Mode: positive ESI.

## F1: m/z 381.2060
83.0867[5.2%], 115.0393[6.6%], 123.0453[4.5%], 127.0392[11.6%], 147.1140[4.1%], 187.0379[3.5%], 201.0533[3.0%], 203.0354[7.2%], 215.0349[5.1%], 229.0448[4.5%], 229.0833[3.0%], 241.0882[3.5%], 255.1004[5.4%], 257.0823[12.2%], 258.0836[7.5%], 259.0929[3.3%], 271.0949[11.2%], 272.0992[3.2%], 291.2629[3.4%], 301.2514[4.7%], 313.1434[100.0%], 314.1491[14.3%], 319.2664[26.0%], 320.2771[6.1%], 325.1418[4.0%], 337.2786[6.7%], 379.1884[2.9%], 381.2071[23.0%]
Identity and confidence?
Tentative composition C22H30NaO4+. This scan alone may not settle the call. RT = 640 s

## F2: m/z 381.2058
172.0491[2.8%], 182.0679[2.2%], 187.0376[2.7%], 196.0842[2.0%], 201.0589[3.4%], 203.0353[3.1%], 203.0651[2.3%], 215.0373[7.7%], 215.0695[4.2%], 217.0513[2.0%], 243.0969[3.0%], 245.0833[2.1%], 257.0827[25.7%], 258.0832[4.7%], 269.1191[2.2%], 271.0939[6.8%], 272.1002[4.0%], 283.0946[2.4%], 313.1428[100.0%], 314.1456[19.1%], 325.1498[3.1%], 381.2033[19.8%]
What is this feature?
Ion C24H29O4+, likely [M+H]+ of C24H28O4; structure open. This scan alone may not settle the call. RT = 629 s.
Annotated peaks: 215.0695 C13H11O3+; 313.1428 C19H21O4+ (C5H8 lost); 381.2033 C24H29O4+ precursor

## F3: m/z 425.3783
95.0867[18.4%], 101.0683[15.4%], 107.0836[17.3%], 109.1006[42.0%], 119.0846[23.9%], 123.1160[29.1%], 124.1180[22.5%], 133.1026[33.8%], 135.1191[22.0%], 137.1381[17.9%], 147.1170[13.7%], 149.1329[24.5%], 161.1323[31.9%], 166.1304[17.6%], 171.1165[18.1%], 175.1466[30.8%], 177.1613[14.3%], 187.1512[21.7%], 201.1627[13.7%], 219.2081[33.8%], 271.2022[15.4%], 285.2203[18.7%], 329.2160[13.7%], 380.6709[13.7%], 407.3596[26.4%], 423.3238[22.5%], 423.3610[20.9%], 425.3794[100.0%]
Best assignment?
The ion is C30H49O+. RT = 637 s

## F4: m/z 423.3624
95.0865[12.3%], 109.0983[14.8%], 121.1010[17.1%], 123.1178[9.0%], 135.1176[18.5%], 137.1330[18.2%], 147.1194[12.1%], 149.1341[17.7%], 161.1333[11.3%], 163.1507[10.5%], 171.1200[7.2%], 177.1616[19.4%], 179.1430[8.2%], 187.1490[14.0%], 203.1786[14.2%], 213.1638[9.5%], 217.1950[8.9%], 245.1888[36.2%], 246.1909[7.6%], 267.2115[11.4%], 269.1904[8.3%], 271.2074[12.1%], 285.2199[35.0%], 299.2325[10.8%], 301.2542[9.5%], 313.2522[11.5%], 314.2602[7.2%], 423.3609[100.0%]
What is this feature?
Tentative composition C30H47O+. This scan alone may not settle the call. RT = 631 s.
Annotated peaks: 121.1010 C9H13+; 135.1176 C10H15+; 137.1330 C10H17+; 161.1333 C12H17+; 179.1430 C12H19O+; 187.1490 C14H19+; 203.1786 C15H23+; 213.1638 C16H21+; 217.1950 C16H25+; 245.1888 C17H25O+; 267.2115 C20H27+; 269.1904 C19H25O+; 285.2199 C20H29O+; 313.2522 C22H33O+; 314.2602 C22H34O+•; 423.3609 C30H47O+ precursor

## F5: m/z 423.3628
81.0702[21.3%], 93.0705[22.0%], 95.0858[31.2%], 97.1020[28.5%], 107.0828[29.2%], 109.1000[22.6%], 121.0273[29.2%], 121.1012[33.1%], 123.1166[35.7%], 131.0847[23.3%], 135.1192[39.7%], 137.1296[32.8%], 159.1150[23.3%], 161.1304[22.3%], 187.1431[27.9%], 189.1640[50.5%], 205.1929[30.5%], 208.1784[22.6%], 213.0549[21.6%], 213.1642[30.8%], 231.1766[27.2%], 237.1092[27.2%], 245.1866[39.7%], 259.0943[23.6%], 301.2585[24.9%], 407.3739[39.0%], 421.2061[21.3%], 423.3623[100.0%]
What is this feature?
The ion is C30H47O+. RT = 641 s

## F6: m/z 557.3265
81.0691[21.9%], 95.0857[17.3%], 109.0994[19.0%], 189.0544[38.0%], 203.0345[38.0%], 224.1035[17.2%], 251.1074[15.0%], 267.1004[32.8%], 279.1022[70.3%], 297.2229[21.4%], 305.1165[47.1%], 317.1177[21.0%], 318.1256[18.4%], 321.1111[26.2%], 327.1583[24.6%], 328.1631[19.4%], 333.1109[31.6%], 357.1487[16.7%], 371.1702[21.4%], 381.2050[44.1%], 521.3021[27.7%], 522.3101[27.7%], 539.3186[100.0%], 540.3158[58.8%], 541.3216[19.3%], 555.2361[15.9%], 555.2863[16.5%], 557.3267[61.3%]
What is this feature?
Small ions: 95.0857 C7H11+, 81.0691 C6H9+. RT = 644 s

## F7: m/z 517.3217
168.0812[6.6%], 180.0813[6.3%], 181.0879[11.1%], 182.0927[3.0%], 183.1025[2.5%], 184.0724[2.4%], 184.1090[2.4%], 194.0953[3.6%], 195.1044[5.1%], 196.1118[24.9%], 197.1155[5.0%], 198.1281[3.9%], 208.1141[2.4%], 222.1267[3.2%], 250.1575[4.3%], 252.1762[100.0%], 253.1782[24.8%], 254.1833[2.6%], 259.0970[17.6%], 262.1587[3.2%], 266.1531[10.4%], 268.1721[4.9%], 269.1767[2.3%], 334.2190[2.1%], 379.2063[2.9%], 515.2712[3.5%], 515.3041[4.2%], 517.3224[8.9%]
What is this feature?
Tentative composition C36H41N2O+. This scan alone may not settle the call. RT = 635 s

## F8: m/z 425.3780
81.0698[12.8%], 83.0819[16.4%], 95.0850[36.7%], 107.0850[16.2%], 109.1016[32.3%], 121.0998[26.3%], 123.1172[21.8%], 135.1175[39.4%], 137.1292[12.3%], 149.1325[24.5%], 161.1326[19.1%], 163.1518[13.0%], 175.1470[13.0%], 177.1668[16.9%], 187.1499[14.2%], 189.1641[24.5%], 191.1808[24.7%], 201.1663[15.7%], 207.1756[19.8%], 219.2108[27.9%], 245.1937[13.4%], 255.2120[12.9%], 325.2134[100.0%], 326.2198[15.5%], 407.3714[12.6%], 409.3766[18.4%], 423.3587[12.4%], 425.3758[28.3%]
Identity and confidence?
The ion is C30H49O+. RT = 628 s

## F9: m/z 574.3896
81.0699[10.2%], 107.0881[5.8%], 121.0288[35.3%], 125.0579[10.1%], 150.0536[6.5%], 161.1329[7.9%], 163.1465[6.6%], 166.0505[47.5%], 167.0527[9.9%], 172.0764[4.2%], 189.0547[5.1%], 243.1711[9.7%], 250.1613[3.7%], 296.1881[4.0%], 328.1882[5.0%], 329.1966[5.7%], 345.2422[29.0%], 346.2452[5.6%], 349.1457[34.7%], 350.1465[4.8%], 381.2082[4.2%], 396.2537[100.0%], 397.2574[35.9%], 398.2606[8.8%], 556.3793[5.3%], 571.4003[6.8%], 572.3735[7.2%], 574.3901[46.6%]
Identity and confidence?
Small ions: 161.1329 C12H17+, 81.0699 C6H9+. RT = 632 s

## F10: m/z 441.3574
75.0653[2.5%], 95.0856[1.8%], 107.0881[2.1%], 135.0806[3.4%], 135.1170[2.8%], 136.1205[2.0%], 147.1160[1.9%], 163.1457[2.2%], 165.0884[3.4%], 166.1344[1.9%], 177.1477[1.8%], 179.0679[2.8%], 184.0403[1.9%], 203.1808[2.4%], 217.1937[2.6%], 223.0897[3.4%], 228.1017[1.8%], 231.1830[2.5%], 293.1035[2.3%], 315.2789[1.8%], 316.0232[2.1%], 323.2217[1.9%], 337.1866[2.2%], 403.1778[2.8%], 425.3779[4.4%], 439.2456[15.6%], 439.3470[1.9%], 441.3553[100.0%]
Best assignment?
Small ions: 147.1160 C11H15+, 135.1170 C10H15+, 135.0806 C9H11O+, 95.0856 C7H11+. RT = 633 s

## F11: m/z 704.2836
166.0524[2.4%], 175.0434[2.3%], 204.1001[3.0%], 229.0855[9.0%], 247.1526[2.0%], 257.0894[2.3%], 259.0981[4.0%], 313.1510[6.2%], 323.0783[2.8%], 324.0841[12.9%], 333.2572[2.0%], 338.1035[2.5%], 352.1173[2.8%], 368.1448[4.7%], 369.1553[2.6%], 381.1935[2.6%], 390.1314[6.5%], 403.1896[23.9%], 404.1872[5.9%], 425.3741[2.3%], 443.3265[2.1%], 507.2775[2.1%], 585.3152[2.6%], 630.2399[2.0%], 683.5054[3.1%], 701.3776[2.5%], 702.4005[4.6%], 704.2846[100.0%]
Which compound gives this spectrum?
Tentative composition C40H43NNaO9+. Another ion of the same compound would help confirm this. RT = 645 s.
Annotated peaks: 204.1001 C10H15NNaO2+; 229.0855 C14H13O3+; 259.0981 C18H13NO+•; 313.1510 C15H23NO6+•; 323.0783 C18H13NO5+•; 324.0841 C16H15NNaO5+; 333.2572 C25H33+; 338.1035 C19H16NO5+; 352.1173 C20H18NO5+; 368.1448 C28H18N+; 369.1553 C18H25O8+; 381.1935 C23H27NO4+•; 390.1314 C21H21NNaO5+; 704.2846 C40H43NNaO9+ precursor

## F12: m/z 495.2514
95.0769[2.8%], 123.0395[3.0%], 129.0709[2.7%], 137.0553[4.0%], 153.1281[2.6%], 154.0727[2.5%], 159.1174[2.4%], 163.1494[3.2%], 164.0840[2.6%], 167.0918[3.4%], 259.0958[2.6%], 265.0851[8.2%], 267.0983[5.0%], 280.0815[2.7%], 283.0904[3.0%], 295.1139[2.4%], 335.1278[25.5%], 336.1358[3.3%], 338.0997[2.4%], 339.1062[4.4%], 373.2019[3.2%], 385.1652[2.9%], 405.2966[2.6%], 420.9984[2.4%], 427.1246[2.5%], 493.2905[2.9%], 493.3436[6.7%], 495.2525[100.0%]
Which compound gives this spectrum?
Small ions: 159.1174 C12H15+. RT = 643 s

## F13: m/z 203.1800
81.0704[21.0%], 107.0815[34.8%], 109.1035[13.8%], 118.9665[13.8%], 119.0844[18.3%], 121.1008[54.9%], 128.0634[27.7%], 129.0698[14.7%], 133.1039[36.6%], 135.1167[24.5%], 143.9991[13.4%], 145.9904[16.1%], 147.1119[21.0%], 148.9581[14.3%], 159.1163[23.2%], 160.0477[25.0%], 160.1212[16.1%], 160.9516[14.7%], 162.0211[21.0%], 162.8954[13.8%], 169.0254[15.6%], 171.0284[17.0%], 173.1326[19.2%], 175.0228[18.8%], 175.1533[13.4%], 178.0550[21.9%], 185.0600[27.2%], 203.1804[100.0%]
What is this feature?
The ion is C15H23+. Much of the strong signal is not assigned to this ion. RT = 643 s

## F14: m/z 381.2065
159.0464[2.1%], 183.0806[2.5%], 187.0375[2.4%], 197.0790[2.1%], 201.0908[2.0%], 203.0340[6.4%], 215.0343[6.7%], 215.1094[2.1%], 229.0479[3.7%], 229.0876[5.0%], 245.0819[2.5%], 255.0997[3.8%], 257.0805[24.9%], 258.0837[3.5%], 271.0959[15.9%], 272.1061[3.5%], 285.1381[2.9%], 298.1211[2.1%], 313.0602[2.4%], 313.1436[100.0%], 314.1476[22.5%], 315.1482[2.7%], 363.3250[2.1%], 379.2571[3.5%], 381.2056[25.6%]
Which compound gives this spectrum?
Ion C24H29O4+, likely [M+H]+ of C24H28O4; structure open. Class: Coumarins and derivatives. RT = 631 s.
Chance of each structure for C24H28O4 [M+H]+: Ponfolin, C=CC(C)(C)Oc1c2c(c(C(C)(C)C=C)c3oc(=O)ccc13)OC(C)(C)C=C2 (0.48); Clausarin, C=CC(C)(C)c1cc2c(O)c3c(c(C(C)(C)C=C)c2oc1=O)OC(C)(C)C=C3 (0.06); other (0.46)
Annotated peaks: 203.0340 C11H7O4+; 215.0343 C12H7O4+; 257.0805 C15H13O4+; 271.0959 C16H15O4+; 313.1436 C19H21O4+ (C5H8 lost); 381.2056 C24H29O4+ precursor

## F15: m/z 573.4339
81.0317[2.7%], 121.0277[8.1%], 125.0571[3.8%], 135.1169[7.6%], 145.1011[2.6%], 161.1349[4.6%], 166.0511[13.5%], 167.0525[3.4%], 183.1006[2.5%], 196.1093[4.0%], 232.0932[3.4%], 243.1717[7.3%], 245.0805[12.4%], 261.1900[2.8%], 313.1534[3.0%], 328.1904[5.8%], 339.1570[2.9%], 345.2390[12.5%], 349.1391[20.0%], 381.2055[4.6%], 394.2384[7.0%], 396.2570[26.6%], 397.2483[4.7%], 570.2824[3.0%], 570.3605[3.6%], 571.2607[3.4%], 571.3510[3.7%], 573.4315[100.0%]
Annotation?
Tentative composition C30H62NaO8+. Another ion of the same compound would help confirm this. RT = 629 s

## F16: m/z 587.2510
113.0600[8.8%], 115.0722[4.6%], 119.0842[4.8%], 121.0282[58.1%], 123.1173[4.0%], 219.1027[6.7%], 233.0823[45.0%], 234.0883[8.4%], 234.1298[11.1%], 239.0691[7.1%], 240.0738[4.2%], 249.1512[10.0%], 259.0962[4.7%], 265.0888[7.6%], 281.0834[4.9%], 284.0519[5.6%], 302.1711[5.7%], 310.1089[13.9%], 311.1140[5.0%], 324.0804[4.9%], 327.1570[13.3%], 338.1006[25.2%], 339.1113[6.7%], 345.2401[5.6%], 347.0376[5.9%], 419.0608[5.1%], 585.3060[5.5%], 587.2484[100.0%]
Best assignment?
Small ions: 123.1173 C9H15+, 113.0600 C6H9O2+. RT = 634 s

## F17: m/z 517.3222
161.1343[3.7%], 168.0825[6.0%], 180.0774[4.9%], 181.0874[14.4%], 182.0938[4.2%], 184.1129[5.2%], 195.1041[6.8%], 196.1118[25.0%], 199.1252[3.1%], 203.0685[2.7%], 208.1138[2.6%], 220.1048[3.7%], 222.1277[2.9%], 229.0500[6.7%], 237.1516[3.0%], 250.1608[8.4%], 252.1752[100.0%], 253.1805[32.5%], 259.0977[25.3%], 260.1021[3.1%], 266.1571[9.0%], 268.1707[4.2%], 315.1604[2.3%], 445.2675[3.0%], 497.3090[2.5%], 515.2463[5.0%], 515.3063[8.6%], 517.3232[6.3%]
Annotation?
Ion C36H41N2O+, likely [M+H]+ of C36H40N2O; structure open. This scan alone may not settle the call. RT = 636 s.
Annotated peaks: 184.1129 C13H14N+; 196.1118 C14H14N+; 252.1752 C18H22N+; 268.1707 C18H22NO+; 517.3232 C36H41N2O+ precursor

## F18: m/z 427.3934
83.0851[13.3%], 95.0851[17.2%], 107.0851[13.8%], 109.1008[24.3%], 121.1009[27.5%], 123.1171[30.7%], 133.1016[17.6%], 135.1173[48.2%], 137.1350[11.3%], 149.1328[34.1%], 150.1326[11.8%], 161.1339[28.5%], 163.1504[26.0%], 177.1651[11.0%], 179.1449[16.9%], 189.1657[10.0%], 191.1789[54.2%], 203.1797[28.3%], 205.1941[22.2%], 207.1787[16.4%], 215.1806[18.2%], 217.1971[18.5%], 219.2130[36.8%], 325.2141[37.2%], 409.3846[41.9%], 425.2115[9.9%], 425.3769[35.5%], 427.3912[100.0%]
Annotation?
Ion C30H51O+, likely [M+H]+ of C30H50O; structure open. Class: Prenol lipids. RT = 629 s.
Annotated peaks: 83.0851 C6H11+; 95.0851 C7H11+; 107.0851 C8H11+; 109.1008 C8H13+; 121.1009 C9H13+; 123.1171 C9H15+; 133.1016 C10H13+; 135.1173 C10H15+; 149.1328 C11H17+; 191.1789 C14H23+; 203.1797 C15H23+; 205.1941 C15H25+; 409.3846 C30H49+ (H2O lost); 427.3912 C30H51O+ precursor

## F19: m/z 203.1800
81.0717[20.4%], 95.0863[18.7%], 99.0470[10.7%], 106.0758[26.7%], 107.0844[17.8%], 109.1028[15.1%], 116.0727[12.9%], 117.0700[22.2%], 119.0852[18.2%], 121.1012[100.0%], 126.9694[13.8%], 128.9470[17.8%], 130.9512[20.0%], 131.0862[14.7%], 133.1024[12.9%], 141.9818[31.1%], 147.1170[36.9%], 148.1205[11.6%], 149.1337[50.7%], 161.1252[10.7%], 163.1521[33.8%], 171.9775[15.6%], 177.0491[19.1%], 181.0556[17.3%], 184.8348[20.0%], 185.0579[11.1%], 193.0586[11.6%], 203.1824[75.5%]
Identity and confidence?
Precursor loses C4H8 to 147.1170. Small ions: 147.1170 C11H15+, 131.0862 C10H11+, 121.1012 C9H13+, 119.0852 C9H11+, 117.0700 C9H9+. RT = 628 s

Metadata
Sample origin: Citrus sinensis
Acquired on: maXis 4G
Study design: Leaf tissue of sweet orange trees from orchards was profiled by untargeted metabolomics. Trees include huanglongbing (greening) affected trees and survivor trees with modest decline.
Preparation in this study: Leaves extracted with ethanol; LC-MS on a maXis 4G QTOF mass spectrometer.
Material: leaf
Extract: ethanol
Method: maXis 4G LC-MS
Study: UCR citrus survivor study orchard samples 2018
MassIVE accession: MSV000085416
